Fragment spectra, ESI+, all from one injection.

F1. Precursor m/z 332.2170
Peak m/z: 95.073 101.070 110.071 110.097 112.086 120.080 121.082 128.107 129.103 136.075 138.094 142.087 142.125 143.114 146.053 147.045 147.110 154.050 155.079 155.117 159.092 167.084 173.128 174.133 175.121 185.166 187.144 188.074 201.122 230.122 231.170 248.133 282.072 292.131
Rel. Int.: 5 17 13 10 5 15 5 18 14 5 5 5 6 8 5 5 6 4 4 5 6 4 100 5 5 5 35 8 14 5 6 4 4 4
ann: - [C4H9N2O+] [C5H8N3+] [C7H12N+] [C5H10N3+] - - [C7H14NO+] - [C8H10NO+] - [C7H12NO2+] - - - - - [C7H8NO3+] - [C8H15N2O+] [C10H11N2+] [C13H11+] [C8H17N2O2+] - - [C10H21N2O+] [C9H19N2O2+] - [C9H17N2O3+] - [C11H23N2O3+] - - -
Assignment: Likely formula C15H29N3O5 ([M+H]+, ion C15H30N3O5+). (p = 0.92). Elutes at 2.4 min.
Possible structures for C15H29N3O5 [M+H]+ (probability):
  Thr-Val-Ile, CCC(C)C(NC(=O)C(NC(=O)C(N)C(C)O)C(C)C)C(=O)O 0.19
  Thr-Val-Leu, CC(C)CC(NC(=O)C(NC(=O)C(N)C(C)O)C(C)C)C(=O)O 0.17
  not listed 0.64

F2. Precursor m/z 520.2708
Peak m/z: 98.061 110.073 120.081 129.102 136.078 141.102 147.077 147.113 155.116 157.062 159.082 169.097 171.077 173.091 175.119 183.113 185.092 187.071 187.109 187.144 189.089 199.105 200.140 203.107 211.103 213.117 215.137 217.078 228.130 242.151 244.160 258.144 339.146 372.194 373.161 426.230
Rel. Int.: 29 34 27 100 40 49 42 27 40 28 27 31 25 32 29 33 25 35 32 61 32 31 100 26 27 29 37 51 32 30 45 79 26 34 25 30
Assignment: Fragments with one fitting formula: 98.061 C5H8NO+. No formula scored well. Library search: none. Elutes at 2.4 min.

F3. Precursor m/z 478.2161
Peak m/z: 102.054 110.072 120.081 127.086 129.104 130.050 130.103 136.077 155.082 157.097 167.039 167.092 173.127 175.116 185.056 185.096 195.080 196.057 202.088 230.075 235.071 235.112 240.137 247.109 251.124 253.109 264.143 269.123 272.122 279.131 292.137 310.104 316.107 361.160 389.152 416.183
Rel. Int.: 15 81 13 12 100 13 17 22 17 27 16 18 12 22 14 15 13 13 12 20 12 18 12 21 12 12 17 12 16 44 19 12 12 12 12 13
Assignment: Fragments with one fitting formula: 102.054 C4H8NO2+. No formula scored well. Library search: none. Elutes at 2.5 min.

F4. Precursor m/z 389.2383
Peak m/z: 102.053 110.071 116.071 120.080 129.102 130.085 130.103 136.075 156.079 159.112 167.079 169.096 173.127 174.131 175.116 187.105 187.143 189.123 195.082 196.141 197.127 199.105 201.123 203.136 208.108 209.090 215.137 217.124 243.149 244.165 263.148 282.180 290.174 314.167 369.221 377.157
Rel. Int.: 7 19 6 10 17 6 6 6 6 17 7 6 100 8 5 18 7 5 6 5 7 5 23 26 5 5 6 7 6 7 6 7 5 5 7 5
ann: - [C5H8N3+] [C5H10NO2+] - - [C6H12NO2+] - [C8H10NO+] [C11H10N+] [C7H15N2O2+] - [C8H13N2O2+] [C8H17N2O2+] - - - [C9H19N2O2+] [C8H17N2O3+] - - [C10H17N2O2+] [C4H15N4O5+] [C9H17N2O3+] - [C10H14N3O2+] [C10H13N2O3+] [C10H19N2O3+] [C14H17O2+] [C15H19N2O+] [C11H22N3O3+] [C12H23O6+] [C14H24N3O3+] - - - -
Assignment: Ion formula probably C17H33N4O6+. This spectrum alone may not be enough to confirm it. (p = 0.66). Elutes at 2.5 min.

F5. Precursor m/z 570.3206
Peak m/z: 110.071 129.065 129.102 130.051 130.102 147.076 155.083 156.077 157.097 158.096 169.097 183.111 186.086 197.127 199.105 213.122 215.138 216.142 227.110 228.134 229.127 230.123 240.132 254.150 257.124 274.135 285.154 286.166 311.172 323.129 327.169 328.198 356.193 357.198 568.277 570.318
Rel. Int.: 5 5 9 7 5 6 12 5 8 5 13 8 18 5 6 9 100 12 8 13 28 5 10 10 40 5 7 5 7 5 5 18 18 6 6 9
ann: [C5H8N3+] [C5H9N2O2+] - [C5H8NO3+] - [C5H11N2O3+] - [C6H10N3O2+] [C7H13N2O2+] [C11H12N+] [C8H13N2O2+] - [C7H12N3O3+] [C10H17N2O2+] - [C10H17N2O3+] [C10H19N2O3+] - - [C10H18N3O3+] - [C8H16N5O3+] - [C12H20N3O3+] - - - - - [C9H19N6O7+] - - [C15H26N5O5+] - - [C25H44N7O8+ precursor]
Assignment: Likely formula C25H43N7O8 ([M+H]+, ion C25H44N7O8+). (p = 0.71). Elutes at 2.6 min.

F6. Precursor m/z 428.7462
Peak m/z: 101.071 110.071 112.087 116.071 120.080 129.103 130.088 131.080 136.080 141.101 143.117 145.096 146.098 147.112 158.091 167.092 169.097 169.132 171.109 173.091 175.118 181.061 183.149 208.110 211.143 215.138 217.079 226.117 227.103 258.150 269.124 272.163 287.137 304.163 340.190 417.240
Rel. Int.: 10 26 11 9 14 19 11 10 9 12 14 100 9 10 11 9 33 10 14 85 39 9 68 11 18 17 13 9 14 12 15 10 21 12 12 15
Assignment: Fragments with one fitting formula: 131.080 C5H11N2O2+, 116.071 C5H10NO2+, 101.071 C4H9N2O+. No formula scored well. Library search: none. Elutes at 2.6 min.

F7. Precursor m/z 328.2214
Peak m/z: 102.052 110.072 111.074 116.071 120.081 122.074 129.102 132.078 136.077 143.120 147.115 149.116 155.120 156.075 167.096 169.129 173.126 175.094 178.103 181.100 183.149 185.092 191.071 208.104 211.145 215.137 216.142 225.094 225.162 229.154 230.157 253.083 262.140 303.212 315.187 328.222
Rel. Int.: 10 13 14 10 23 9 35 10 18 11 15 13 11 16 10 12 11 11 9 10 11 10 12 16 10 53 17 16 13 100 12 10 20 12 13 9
ann: - [C5H8N3+] - [C5H10NO2+] - - - - [C8H10NO+] - - [C7H17O3+] - [C6H10N3O2+] - - - - - [C14H13+] [C10H19N2O+] [C8H13N2O3+] - - [C11H19N2O2+] [C10H19N2O3+] - - - [C11H21N2O3+] - - - - - [C16H30N3O4+ precursor]
Assignment: Tentatively CCC(C)C(NC(=O)C1CCCN1C(=O)C(N)C(C)C)C(=O)O or a related isomer (C16H29N3O4, [M+H]+). This scan alone may not settle the call. (p = 0.51). Elutes at 2.6 min.
Possible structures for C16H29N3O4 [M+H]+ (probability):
  Ile-Pro-Val, CCC(C)C(N)C(=O)N1CCCC1C(=O)NC(C(=O)O)C(C)C 0.23
  Leu-Pro-Val, CC(C)CC(N)C(=O)N1CCCC1C(=O)NC(C(=O)O)C(C)C 0.11
  Diprotin B, CC(C)CC(NC(=O)C1CCCN1C(=O)C(N)C(C)C)C(=O)O 0.06
  CCC(C)C(NC(=O)C1CCCN1C(=O)C(N)C(C)C)C(=O)O 0.05
  not listed 0.55

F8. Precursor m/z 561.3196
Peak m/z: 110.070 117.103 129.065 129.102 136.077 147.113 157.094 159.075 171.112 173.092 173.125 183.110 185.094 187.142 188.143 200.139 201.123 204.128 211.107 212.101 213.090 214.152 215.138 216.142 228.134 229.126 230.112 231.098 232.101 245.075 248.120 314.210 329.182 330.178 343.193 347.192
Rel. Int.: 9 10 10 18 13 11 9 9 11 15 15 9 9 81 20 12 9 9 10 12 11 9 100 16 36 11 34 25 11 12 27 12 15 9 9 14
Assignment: Fragments with one fitting formula: 117.103 C5H13N2O+. No formula scored well. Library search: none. Elutes at 2.6 min.

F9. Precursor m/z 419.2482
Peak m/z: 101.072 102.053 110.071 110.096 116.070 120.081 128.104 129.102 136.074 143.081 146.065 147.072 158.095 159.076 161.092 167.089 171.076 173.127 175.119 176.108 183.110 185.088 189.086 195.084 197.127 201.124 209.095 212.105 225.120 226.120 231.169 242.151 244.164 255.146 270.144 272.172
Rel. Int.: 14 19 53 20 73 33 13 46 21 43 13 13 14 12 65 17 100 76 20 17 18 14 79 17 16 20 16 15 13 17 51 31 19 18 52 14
ann: [C4H9N2O+] - [C5H8N3+] [C7H12N+] [C5H10NO2+] - - - - [C6H11N2O2+] - - [C11H12N+] [C6H11N2O3+] [C6H13N2O3+] - [C7H11N2O3+] [C8H17N2O2+] [C6H15N4O2+] [C11H14NO+] - - [C7H13N2O4+] - [C10H17N2O2+] [C9H17N2O3+] [C15H13O+] - [C6H17N4O5+] - [C11H23N2O3+] [C11H20N3O3+] [C11H22N3O3+] - [C12H20N3O4+] -
Assignment: Tentatively CC(C)CC(NC(=O)C(NC(=O)C(NC(=O)C(N)CO)C(C)O)C(C)C)C(=O)O or a related isomer (C18H34N4O7, [M+H]+). This scan alone may not settle the call. (p = 0.50). Elutes at 2.7 min.
Possible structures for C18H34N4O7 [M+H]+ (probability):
  CC(C)CC(NC(=O)C(NC(=O)C(NC(=O)C(N)CO)C(C)O)C(C)C)C(=O)O 0.18
  CCC(C)C(NC(=O)C(NC(=O)C(NC(=O)C(N)CO)C(C)O)C(C)C)C(=O)O (in silico) 0.03
  not listed 0.79

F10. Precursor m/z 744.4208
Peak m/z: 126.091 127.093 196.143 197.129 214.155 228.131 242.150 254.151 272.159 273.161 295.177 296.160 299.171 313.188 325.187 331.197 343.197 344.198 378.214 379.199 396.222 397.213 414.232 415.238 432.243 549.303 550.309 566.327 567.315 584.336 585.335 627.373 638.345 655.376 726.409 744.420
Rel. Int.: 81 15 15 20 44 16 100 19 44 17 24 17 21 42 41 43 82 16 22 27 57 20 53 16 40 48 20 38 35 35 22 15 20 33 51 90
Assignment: Precursor loses H2O to 726.409. Formula candidates: C41H63NO9P+ (score 0.38, explains 100%); C37H62NO14+ (score 0.10, explains 100%). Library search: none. Elutes at 2.7 min.

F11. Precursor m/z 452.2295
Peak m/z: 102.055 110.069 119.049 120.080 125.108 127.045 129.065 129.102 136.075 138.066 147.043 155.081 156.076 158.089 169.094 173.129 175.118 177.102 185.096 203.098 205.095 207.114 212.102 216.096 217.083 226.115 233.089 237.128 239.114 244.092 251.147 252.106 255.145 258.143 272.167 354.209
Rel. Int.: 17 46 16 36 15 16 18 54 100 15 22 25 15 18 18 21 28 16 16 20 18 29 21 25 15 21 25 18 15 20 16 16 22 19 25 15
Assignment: Precursor loses C6H12O6 to 272.167. Fragments with one fitting formula: 125.108 C7H13N2+, 102.055 C4H8NO2+. No formula scored well. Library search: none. Elutes at 2.7 min.

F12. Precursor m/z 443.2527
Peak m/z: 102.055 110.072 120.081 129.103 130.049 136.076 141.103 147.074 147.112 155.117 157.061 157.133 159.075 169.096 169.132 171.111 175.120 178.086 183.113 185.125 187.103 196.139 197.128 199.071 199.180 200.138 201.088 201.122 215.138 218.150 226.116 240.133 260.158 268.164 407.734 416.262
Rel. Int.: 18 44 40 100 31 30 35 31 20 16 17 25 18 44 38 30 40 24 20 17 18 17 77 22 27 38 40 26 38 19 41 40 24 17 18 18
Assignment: Fragments with one fitting formula: 102.055 C4H8NO2+. No formula scored well. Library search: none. Elutes at 2.8 min.

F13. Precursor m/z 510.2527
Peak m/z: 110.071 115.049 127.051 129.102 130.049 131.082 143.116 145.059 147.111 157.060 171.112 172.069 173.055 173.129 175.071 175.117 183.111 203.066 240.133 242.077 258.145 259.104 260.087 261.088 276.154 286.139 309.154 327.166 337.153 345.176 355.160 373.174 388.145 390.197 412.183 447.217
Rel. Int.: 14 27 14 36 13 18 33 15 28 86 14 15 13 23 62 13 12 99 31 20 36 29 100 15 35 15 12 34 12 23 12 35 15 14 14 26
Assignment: Fragments with one fitting formula: 147.111 C6H15N2O2+, 130.049 C5H8NO3+. No formula scored well. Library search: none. Elutes at 2.8 min.

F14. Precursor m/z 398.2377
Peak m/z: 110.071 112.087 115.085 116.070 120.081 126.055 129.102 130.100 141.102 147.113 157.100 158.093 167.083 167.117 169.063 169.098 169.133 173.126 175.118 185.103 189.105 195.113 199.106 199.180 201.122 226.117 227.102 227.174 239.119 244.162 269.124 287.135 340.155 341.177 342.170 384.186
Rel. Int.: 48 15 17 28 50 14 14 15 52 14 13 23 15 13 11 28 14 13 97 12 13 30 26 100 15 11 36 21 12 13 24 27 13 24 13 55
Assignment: Fragments with one fitting formula: 116.070 C5H10NO2+, 115.085 C5H11N2O+. No formula scored well. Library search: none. Elutes at 2.8 min.

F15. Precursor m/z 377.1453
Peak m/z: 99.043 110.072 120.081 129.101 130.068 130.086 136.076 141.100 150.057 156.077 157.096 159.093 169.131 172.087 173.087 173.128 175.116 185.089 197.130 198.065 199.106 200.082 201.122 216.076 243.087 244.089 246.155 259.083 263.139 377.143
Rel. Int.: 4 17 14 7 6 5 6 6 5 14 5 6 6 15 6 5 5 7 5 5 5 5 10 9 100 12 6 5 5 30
ann: [C5H7O2+] [C5H8N3+] - - - [C6H12NO2+] [C8H10NO+] - - [C6H10N3O2+] [C7H13N2O2+] - - [C10H10N3+] - - - - [C10H17N2O2+] [C11H8N3O+] [C9H15N2O3+] [C11H10N3O+] [C9H17N2O3+] [C11H10N3O2+] - - - - [C14H19N2O3+] [C17H21N4O6+ precursor]
Assignment: Likely Riboflavin, Cc1cc2nc3c(=O)[nH]c(=O)nc-3n(CC(O)C(O)C(O)CO)c2cc1C (C17H20N4O6, [M+H]+). Likely class: Pteridines and derivatives. (p = 0.70). Elutes at 2.8 min.
Possible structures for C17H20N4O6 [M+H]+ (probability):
  Riboflavin, Cc1cc2nc3c(=O)[nH]c(=O)nc-3n(CC(O)C(O)C(O)CO)c2cc1C 0.70
  Cc1cc2nc(-c3nnco3)c(=O)n(CC(O)C(O)C(O)CO)c2cc1C 0.07
  Cc1cccc2c1nc1c(=O)n(C)c(=O)nc-1n2CC(O)C(O)C(O)CO 0.05
  Cc1cc2nc3[nH]c(=O)n(CC(O)C(O)C(O)CO)c(=O)c3nc2cc1C 0.05
  not listed 0.13

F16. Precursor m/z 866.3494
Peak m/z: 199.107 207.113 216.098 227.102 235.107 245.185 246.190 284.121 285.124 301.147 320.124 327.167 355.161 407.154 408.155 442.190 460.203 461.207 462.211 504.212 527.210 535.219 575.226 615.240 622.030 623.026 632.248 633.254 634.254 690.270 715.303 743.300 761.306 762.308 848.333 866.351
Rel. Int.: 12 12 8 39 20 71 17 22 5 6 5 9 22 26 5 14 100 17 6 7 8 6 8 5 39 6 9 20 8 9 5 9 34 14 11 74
ann: [C9H15N2O3+] [C11H15N2O2+] - - - [C12H25N2O3+] - - - - - - - - - - - - - - - - - - - - - - - - - - [C33H45N8O13+] - [C36H50N9O15+] [C36H52N9O16+ precursor]
Assignment: Ion formula probably C36H52N9O16+. (p = 0.65). Elutes at 2.8 min.

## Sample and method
Species: Mus musculus
Mass spectrometer: maXis
Preparation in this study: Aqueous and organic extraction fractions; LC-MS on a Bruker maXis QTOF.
Extract: aqueous
Dataset: Mouse dataset
MassIVE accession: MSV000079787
